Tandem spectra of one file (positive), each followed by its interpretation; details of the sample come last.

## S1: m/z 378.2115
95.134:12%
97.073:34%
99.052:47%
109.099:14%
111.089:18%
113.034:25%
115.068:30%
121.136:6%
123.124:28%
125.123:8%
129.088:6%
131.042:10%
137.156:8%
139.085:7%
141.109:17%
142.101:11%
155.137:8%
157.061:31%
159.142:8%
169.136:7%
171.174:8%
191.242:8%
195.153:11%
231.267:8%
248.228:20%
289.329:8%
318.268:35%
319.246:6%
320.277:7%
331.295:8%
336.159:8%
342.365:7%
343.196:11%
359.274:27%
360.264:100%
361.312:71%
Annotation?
Tentative composition C17H32NO8+. This scan alone may not settle the call. RT = 16.3 min

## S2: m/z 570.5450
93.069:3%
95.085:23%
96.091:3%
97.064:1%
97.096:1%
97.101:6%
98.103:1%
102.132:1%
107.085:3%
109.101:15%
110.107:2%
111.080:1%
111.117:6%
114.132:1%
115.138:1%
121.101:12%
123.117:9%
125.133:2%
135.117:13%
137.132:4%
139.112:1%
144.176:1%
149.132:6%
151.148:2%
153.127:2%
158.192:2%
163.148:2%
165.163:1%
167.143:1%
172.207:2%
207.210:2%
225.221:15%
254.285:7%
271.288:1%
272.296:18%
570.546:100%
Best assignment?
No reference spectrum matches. No confident formula. Low-mass fragments fit 163.148 C12H19+, 153.127 C10H17O+, 151.148 C11H19+, 149.132 C11H17+, 137.132 C10H17+, 135.117 C10H15+, 125.133 C9H17+, 123.117 C9H15+, 121.101 C9H13+, 111.117 C8H15+, 109.101 C8H13+, 107.085 C8H11+, 97.101 C7H13+, 95.085 C7H11+, 93.069 C7H9+. RT = 16.1 min

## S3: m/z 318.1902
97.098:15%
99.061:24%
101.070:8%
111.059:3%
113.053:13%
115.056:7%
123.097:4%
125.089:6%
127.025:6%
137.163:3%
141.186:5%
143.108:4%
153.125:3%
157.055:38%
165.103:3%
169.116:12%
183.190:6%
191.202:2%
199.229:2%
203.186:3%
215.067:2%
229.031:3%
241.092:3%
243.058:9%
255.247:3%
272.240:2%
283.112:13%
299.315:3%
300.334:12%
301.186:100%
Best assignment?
The ion is C15H28NO6+. This scan alone may not settle the call. Much of the strong signal is not assigned to this ion. RT = 15.8 min

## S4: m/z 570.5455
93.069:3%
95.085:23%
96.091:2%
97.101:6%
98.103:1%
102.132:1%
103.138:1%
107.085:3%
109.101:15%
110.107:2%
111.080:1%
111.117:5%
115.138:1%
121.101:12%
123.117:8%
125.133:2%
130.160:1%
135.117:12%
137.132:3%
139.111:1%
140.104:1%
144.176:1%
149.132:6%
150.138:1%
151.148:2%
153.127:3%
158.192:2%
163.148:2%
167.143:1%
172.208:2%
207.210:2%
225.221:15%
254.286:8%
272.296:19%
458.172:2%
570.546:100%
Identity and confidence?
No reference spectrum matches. No confident formula. Low-mass fragments fit 163.148 C12H19+, 153.127 C10H17O+, 151.148 C11H19+, 149.132 C11H17+, 137.132 C10H17+, 135.117 C10H15+, 125.133 C9H17+, 123.117 C9H15+, 121.101 C9H13+, 111.117 C8H15+, 109.101 C8H13+, 107.085 C8H11+, 97.101 C7H13+, 95.085 C7H11+, 93.069 C7H9+. RT = 15.9 min

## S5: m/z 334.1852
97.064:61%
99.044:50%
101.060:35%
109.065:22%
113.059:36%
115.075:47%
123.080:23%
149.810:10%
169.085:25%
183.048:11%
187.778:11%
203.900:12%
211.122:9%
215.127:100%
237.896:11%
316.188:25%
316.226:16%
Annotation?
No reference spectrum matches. Tentative formulas, best first: C15H28NO7+ (67% of fragment height). Assuming C15H28NO7+: fragment formulas: 215.127 C11H19O4+, 169.085 C9H13O3+, 123.080 C8H11O+, 115.075 C6H11O2+, 113.059 C6H9O2+, 109.065 C7H9O+, 101.060 C5H9O2+, 99.044 C5H7O2+, 97.064 C6H9O+. RT = 16.3 min

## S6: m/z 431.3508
95.085:5% = C7H11+
109.101:4% = C8H13+
149.096:6% = C10H13O+
151.075:15% = C9H11O2+
163.111:12% = C11H15O+
164.115:8%
165.054:7% = C9H9O3+
165.091:76% = C10H13O2+
166.094:44%
167.070:100% = C9H11O3+
167.096:4%
175.111:4% = C12H15O+
177.091:10% = C11H13O2+
178.094:4%
179.070:7% = C10H11O3+
179.106:4%
181.086:6% = C10H13O3+
189.091:4% = C12H13O2+
191.106:11% = C12H15O2+
192.110:6%
193.085:16% = C11H13O3+
203.106:6% = C13H15O2+
205.122:10% = C13H17O2+
206.125:7%
207.101:19% = C12H15O3+
217.122:6% = C14H17O2+
219.137:7% = C14H19O2+
220.141:6%
221.117:13% = C13H17O3+
234.157:4%
235.132:6% = C14H19O3+
249.148:4%
311.295:4%
402.345:7%
413.339:7% = C28H45O2+
431.346:39% = C28H47O3+ precursor
Identity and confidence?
Tentative composition C28H47O3+. This scan alone may not settle the call. RT = 16.0 min.
Possible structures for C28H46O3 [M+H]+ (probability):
- CC1=C(C)C2=C(CCC(C)(CCCC(C)CCCC(C)CCCC(C)C)O2)C(=O)C1=O (0.07)
- CC(=CCC1=C(O)C(C)=C(C)C(=O)C1=O)CCCC(C)CCCC(C)CCCC(C)C (0.04)
- Cc1c(O)cc2c(c1C)OC(C)(CCCC(C)CCCC(C)CCCC(C)C)CC2=O (0.03)
- something else (0.86)

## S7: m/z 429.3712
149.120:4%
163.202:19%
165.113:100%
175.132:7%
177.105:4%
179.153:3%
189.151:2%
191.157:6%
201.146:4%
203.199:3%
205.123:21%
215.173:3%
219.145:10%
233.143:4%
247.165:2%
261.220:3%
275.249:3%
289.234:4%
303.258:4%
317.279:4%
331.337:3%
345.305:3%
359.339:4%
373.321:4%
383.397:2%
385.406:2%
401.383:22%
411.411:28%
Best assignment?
Tentative composition C29H49O2+. This scan alone may not settle the call. Much of the strong signal is not assigned to this ion. RT = 15.9 min

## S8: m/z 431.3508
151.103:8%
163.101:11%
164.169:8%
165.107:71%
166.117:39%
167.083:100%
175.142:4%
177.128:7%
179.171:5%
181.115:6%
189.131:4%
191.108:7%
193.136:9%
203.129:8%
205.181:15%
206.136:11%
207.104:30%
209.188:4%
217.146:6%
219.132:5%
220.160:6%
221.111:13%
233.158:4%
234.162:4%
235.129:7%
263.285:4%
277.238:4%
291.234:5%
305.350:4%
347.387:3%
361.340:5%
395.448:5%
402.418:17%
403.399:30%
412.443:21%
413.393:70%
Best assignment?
The ion is C28H47O3+. This scan alone may not settle the call. Much of the strong signal is not assigned to this ion. RT = 16.0 min

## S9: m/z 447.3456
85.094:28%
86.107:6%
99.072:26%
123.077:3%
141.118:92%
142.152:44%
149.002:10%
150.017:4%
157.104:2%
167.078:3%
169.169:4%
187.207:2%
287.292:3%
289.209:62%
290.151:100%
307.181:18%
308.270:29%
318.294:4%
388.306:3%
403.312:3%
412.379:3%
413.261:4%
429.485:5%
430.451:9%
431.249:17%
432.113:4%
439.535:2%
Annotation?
Tentative composition C28H47O4+. Much of the strong signal is not assigned to this ion. RT = 16.2 min

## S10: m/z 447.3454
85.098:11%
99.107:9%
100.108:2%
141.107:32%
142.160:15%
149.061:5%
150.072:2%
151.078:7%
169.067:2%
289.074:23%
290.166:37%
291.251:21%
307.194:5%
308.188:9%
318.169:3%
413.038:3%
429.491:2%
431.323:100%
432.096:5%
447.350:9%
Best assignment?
Tentative composition C28H47O4+. This scan alone may not settle the call. Much of the strong signal is not assigned to this ion. RT = 16.4 min

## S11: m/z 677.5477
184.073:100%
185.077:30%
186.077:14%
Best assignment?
Tentative composition C37H76N2O6P+. The selected precursor is its M+2 isotope peak. RT = 16.1 min

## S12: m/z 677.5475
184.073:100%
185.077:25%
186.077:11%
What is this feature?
Tentative composition C37H76N2O6P+. The selected precursor is its M+2 isotope peak. RT = 16.0 min

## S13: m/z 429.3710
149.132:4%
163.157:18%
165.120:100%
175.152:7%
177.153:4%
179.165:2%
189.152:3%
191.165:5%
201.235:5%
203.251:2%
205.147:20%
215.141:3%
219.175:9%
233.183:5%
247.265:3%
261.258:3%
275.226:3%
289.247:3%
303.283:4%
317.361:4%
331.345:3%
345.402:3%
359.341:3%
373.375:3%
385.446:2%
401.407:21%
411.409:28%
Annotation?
Tentative composition C29H49O2+. This scan alone may not settle the call. Much of the strong signal is not assigned to this ion. RT = 16.1 min

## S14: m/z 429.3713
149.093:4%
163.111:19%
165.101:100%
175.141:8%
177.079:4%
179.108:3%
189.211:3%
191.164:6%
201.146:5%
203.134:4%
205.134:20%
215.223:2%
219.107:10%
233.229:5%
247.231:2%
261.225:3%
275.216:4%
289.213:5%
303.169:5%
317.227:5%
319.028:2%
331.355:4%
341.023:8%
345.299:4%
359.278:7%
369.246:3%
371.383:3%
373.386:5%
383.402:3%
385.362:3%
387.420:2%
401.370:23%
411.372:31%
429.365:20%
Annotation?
The ion is C29H49O2+. This scan alone may not settle the call. Much of the strong signal is not assigned to this ion. RT = 16.2 min

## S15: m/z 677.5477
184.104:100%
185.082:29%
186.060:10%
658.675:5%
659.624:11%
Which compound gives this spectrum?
Tentative composition C37H76N2O6P+. The selected precursor is its M+2 isotope peak. RT = 16.1 min

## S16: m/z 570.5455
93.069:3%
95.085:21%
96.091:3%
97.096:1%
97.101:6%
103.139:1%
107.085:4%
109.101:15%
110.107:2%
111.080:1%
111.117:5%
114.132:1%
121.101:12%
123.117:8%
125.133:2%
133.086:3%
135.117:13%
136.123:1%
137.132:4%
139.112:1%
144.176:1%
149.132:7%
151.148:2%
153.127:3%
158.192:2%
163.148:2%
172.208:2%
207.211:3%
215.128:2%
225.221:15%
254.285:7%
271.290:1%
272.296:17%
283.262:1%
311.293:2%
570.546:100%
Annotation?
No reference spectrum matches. No confident formula. Low-mass fragments fit 163.148 C12H19+, 153.127 C10H17O+, 151.148 C11H19+, 149.132 C11H17+, 137.132 C10H17+, 135.117 C10H15+, 133.086 C6H13O3+, 125.133 C9H17+, 123.117 C9H15+, 121.101 C9H13+, 111.117 C8H15+, 111.080 C7H11O+, 109.101 C8H13+, 107.085 C8H11+, 97.101 C7H13+, 95.085 C7H11+, 93.069 C7H9+. RT = 16.2 min

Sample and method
Instrument: LTQ Velos ETD
Run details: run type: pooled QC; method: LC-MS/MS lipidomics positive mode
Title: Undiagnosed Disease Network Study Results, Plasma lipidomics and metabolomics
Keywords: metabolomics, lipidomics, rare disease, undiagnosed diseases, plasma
